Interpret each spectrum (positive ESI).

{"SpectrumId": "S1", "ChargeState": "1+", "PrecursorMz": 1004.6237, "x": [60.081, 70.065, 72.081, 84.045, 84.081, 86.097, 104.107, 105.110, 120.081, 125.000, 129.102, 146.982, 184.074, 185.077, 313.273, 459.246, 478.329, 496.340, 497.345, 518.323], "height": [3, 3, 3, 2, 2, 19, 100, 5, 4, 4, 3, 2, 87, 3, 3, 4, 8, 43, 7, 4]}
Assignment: By mass alone: 104.107 C5H14NO+, 86.097 C5H12N+. Often a marker: 104.107 (choline); isomers are possible. No formula scored well. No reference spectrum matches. Eluted at 6.3 min.

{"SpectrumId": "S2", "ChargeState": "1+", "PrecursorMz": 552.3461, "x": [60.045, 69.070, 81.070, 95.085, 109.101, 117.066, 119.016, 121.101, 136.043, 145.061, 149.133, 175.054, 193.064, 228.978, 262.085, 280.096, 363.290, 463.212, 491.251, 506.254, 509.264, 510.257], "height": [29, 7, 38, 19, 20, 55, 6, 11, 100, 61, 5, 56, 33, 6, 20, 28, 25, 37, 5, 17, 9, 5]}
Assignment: By mass alone: 145.061 C5H9N2O3+, 121.101 C9H13+, 117.066 C4H9N2O2+, 109.101 C8H13+, 95.085 C7H11+, 81.070 C6H9+, 69.070 C5H9+, 60.045 C2H6NO+. No formula scored well. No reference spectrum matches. Eluted at 6.5 min.

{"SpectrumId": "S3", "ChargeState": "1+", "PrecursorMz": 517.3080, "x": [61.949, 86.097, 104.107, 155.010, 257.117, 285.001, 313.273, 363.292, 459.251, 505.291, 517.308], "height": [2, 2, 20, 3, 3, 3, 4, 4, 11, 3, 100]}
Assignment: By mass alone: 104.107 C5H14NO+, 86.097 C5H12N+. Often a marker: 104.107 (choline); isomers are possible. No formula scored well. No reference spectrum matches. Eluted at 6.6 min.
